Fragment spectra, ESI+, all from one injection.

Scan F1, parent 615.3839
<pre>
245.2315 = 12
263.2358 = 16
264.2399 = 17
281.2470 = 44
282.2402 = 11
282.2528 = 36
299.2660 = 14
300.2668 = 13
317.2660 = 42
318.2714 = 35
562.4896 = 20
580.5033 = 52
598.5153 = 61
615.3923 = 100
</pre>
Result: Tentative composition C34H56NaO8+. Another ion of the same compound would help confirm this. It comes off at 182 s.

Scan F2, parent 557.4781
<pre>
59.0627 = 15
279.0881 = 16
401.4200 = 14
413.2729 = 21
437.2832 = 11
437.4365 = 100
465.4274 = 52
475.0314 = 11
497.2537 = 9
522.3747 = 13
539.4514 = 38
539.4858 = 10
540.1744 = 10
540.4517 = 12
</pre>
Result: Losses from the precursor: NH3 to 540.4517. Formula: undetermined. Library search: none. It comes off at 254 s.

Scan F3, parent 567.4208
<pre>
119.0854 = 3 C9H11+
133.0994 = 4
135.1161 = 3 C10H15+
185.1305 = 2
223.1530 = 3
283.2077 = 6
291.2093 = 2 C22H27+
349.2552 = 2
429.3192 = 3
469.3484 = 2 C34H45O+ loss of C6H10O
487.3564 = 6 C34H47O2+ loss of C6H8
532.4969 = 2
549.4066 = 26 C40H53O+ loss of H2O
567.4178 = 100 C40H55O2+ (precursor)
</pre>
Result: Tentative composition C40H55O2+. Estimated probability 0.54. It comes off at 278 s.

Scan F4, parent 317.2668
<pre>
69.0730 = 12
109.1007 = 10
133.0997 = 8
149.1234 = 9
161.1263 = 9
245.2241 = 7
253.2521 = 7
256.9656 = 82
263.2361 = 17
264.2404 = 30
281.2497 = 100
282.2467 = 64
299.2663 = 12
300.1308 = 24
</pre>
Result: Ion formula C18H37O4+; adduct and structure open. This scan alone may not settle the call. It comes off at 183 s.

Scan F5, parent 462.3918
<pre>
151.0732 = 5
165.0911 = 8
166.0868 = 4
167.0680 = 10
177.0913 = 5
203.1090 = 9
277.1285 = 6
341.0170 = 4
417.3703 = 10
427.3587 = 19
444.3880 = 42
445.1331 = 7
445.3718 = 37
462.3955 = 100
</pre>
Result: Losses from the precursor: CH3NO to 417.3703. By mass alone: 166.0868 C9H12NO2+. Formula: undetermined. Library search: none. It comes off at 317 s.

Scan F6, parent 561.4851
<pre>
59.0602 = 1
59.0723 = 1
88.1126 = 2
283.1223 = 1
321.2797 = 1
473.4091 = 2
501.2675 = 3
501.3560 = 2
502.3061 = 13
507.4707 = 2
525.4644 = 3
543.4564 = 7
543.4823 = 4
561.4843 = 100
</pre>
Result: Losses from the precursor: 2 H2O to 525.4644. By mass alone: 88.1126 C5H14N+, 59.0602 C2H7N2+. Formula: undetermined. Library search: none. It comes off at 182 s.

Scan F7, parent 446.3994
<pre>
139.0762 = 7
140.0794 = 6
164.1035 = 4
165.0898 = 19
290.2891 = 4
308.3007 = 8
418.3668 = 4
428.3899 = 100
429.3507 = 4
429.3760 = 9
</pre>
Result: Losses from the precursor: H2O to 428.3899. Tentative formulas, best first: C29H52NO2+ (46% of fragment height). The first would be C29H51NO2 as [M+H]+. If C29H52NO2+: main product ions: 428.3899 C29H50NO+, 418.3668 C27H48NO2+, 165.0898 C10H13O2+. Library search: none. It comes off at 306 s.

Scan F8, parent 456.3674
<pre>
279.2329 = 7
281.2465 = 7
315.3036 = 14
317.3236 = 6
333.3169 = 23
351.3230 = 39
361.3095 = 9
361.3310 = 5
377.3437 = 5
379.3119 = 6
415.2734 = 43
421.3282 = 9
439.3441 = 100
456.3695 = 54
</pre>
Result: Ion formula C26H50NO5+; adduct and structure open. This scan alone may not settle the call. It comes off at 245 s.

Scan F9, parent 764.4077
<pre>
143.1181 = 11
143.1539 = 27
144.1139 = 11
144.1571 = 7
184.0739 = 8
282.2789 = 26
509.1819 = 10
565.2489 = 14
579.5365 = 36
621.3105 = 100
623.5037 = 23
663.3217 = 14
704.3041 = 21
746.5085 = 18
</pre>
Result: By mass alone: 143.1539 C8H19N2+, 143.1181 C7H15N2O+. Formula: undetermined. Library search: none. It comes off at 289 s.

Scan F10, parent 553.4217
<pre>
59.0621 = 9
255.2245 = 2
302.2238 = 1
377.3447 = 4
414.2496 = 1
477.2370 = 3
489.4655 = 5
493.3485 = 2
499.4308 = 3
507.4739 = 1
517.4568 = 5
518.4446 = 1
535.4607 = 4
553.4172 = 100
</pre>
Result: Tentative composition C31H57N2O6+. Another ion of the same compound would help confirm this. It comes off at 235 s.

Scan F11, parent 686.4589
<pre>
149.0231 = 29 C8H5O3+
167.0333 = 7 C8H7O4+
205.0858 = 8 C12H13O3+
279.1594 = 36 C16H23O4+
391.2843 = 100 C24H39O4+
686.4606 = 15 C40H64NO8+ (precursor)
</pre>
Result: Tentative composition C40H64NO8+. Another ion of the same compound would help confirm this. Estimated probability 0.62. It comes off at 246 s.

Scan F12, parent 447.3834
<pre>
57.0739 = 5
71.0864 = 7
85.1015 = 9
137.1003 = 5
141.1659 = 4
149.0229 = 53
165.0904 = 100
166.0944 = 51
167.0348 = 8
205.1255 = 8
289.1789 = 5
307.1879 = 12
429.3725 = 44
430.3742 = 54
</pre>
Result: [M+H]+ of C29H50O3; a weak lead is Cc1c(C)c2c(c(C)c1O)CCC(C)(CCCC(C)CC(O)CC(C)CCCC(C)C)O2 or something close to it. It comes off at 332 s.

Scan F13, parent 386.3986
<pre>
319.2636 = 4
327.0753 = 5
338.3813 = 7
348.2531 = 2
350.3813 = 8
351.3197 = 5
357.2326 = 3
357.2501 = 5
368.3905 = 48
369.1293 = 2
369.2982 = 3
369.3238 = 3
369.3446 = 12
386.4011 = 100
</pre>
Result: Tentative composition C24H52NO2+. This scan alone may not settle the call. It comes off at 313 s.

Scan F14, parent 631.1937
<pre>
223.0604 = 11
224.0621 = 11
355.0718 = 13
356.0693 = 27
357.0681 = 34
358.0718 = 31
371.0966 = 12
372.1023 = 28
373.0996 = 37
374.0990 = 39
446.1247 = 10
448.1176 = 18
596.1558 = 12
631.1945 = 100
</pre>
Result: Losses from the precursor: H2O + NH3 to 596.1558. Tentative formulas, best first: C21H35N4O18+ (100% of fragment height). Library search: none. It comes off at 238 s.

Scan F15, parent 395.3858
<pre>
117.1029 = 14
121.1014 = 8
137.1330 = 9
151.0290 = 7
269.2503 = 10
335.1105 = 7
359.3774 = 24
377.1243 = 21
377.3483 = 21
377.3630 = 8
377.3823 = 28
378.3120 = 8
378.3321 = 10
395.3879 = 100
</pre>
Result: By mass alone: 137.1330 C10H17+, 121.1014 C9H13+, 117.1029 C5H13N2O+. Formula: undetermined. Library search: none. It comes off at 221 s.

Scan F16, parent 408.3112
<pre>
149.0228 = 100 C8H5O3+
167.0333 = 17 C8H7O4+
261.1492 = 5
279.1584 = 14 C16H23O4+
391.2837 = 92 C24H39O4+ loss of NH3
</pre>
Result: Likely formula C24H38O4 ([M+NH4]+, ion C24H42NO4+). Estimated probability 0.87. It comes off at 247 s.
Chance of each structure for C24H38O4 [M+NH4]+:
Bis(2-ethylhexyl) terephthalate, CCCCC(CC)COC(=O)c1ccc(C(=O)OCC(CC)CCCC)cc1: 0.30
bis(2-ethylhexyl) benzene-1,3-dicarboxylate, CCCCC(CC)COC(=O)c1cccc(C(=O)OCC(CC)CCCC)c1: 0.09
dioctyl benzene-1,4-dicarboxylate, CCCCCCCCOC(=O)c1ccc(C(=O)OCCCCCCCC)cc1: 0.06
bis(6-methylheptyl) benzene-1,3-dicarboxylate, CC(C)CCCCCOC(=O)c1cccc(C(=O)OCCCCCC(C)C)c1: 0.04
dioctyl benzene-1,3-dicarboxylate, CCCCCCCCOC(=O)c1cccc(C(=O)OCCCCCCCC)c1: 0.04
other: 0.47

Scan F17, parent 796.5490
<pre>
184.0718 = 5
613.4786 = 8
737.4665 = 13
778.5333 = 15 C42H78NNaO8P+ loss of H2O
796.5447 = 100 C42H80NNaO9P+ (precursor)
</pre>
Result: Tentatively the lipid PC 34:2;O (C42H80NO9P, [M+Na]+). Another ion of the same compound would help confirm this. Estimated probability 0.69. It comes off at 274 s.

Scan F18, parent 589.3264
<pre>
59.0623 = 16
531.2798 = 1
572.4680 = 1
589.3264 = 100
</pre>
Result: Tentative composition C35H45N2O6+. Another ion of the same compound would help confirm this. It comes off at 185 s.

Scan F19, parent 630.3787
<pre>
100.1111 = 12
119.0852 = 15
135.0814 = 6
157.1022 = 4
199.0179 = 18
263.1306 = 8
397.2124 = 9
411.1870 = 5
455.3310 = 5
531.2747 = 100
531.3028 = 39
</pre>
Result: By mass alone: 119.0852 C9H11+, 100.1111 C6H14N+. Formula: undetermined. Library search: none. It comes off at 185 s.

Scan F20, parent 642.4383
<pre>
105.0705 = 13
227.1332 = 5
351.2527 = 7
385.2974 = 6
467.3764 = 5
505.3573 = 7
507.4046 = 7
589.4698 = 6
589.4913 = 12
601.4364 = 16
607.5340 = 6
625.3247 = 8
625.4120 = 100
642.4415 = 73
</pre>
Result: Losses from the precursor: NH3 to 625.4120. By mass alone: 105.0705 C8H9+. Formula: undetermined. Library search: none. It comes off at 303 s.

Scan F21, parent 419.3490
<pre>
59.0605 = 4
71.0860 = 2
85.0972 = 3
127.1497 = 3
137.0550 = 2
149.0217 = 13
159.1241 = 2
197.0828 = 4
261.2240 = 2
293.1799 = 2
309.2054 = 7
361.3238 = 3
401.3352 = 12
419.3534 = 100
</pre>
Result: By mass alone: 71.0860 C5H11+, 59.0605 C2H7N2+. Formula: undetermined. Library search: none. It comes off at 199 s.

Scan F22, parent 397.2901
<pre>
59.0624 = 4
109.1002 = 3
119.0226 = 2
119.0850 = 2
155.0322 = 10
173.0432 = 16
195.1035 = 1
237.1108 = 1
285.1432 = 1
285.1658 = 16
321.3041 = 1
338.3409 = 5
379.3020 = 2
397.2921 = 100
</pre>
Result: By mass alone: 119.0850 C9H11+, 109.1002 C8H13+. Formula: undetermined. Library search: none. It comes off at 245 s.

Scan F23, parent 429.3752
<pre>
137.0975 = 5
165.0907 = 80 C10H13O2+
295.2095 = 6
309.2497 = 8
327.2125 = 4
358.3541 = 6
376.3675 = 12
380.3213 = 4
394.3712 = 8
394.3835 = 14
411.3324 = 6
411.3774 = 6
412.3816 = 8
429.3705 = 100 C29H49O2+ (precursor)
</pre>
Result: Tentative composition C29H49O2+. This scan alone may not settle the call. Estimated probability 0.73. It comes off at 189 s.

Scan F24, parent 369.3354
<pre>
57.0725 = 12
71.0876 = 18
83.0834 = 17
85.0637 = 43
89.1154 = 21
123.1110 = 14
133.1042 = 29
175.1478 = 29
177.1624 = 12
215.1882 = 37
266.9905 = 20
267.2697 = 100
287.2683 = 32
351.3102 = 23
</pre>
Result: Formula: undetermined. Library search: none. It comes off at 337 s.

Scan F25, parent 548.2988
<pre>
119.0855 = 23 C9H11+
133.0637 = 6 C9H9O+
263.1258 = 8 C15H19O4+
381.2050 = 4 C24H29O4+
397.1994 = 11 C24H29O5+
411.1772 = 5 C24H27O6+
531.2740 = 100 C33H39O6+ loss of NH3
548.2975 = 8 C33H42NO6+ (precursor)
</pre>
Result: Likely formula C33H38O6 ([M+NH4]+, ion C33H42NO6+). Estimated probability 0.89. It comes off at 182 s.

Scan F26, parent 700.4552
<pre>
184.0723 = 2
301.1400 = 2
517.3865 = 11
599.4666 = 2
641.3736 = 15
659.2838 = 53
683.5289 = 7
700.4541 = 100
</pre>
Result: Tentative composition C35H68NNaO9P+. It comes off at 198 s.

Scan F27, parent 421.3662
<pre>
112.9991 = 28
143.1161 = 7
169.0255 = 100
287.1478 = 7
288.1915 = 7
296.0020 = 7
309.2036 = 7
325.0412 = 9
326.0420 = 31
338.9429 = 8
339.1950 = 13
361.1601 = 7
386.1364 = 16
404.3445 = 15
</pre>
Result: Tentative composition C25H50NaO3+. Another ion of the same compound would help confirm this. It comes off at 199 s.

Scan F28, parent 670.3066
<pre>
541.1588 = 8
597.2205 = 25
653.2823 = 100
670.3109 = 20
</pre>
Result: Tentative formulas, best first: C36H43F3N3O6+ (94% of fragment height). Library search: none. It comes off at 223 s.

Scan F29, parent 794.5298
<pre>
184.0732 = 2
611.4708 = 13
696.5163 = 2
699.2775 = 1
735.4554 = 18 C39H69NaO9P+ loss of C3H9N
794.5321 = 100 C42H78NNaO9P+ (precursor)
</pre>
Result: Probably PC 34:3;O, C42H78NO9P, as [M+Na]+. Estimated probability 0.81. It comes off at 279 s.

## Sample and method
Study design: Aedes albopictus were reared under short-day (diapause-inducing) or long-day (diapause-averting) photoperiod. Eggs were snap-frozen 11 days after oviposition. The study compares metabolomic and lipidomic profiles of diapausing and non-diapausing eggs.
Run type: standard
Material: pooled human plasma standard
Method: QTOF positive mode
Data set: Metabolomics Workbench ST000722 - GNPS - Metabolomics of Diapause in Aedes albopictus
Tags: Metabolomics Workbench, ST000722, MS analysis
